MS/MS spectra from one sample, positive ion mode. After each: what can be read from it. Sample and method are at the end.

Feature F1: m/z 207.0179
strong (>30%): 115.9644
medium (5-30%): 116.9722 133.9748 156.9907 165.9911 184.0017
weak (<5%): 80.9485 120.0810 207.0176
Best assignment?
Likely inorganic or metal-containing ion. RT = 524 s

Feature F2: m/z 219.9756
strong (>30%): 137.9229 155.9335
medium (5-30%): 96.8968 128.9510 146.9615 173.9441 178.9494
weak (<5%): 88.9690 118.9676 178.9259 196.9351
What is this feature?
Likely inorganic or metal-containing ion. RT = 525 s

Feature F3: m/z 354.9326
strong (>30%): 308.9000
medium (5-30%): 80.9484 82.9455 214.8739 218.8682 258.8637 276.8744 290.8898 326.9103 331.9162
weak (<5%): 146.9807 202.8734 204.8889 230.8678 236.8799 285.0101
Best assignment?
Likely inorganic or metal-containing ion. RT = 525 s

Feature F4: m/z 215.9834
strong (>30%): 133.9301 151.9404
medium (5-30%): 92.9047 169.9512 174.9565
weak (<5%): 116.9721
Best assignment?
Likely inorganic or metal-containing ion. RT = 525 s

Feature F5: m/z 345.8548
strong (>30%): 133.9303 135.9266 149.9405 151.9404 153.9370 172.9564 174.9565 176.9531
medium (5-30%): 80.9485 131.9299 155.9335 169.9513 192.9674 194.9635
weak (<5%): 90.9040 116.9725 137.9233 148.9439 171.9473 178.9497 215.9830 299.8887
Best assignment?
Likely inorganic or metal-containing ion. RT = 526 s

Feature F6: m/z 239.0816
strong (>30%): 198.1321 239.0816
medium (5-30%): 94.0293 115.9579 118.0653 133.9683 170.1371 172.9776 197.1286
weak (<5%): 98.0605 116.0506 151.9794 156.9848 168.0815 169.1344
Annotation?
Best ion formula, uncertain: C14H11N2O2+. The call may need more than this one scan. Much of the strong signal is not assigned to this ion. RT = 526 s

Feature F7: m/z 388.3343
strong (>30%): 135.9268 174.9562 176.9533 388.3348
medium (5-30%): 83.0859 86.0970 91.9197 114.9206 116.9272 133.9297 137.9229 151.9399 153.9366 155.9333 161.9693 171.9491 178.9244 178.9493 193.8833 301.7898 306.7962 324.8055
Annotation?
Small ions: 86.0970 C5H12N+, 83.0859 C6H11+. RT = 527 s

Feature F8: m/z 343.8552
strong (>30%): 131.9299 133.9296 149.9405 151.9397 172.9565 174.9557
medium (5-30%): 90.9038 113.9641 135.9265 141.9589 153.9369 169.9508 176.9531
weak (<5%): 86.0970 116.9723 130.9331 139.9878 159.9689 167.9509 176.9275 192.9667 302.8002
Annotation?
Likely inorganic or metal-containing ion. RT = 528 s

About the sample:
Source: Alteromonas
Acquired on: Q Exactive
Method: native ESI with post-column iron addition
Extract: PPL SPE, not acidified
Genotype: wild type
Medium: iron-supplemented medium
Dataset: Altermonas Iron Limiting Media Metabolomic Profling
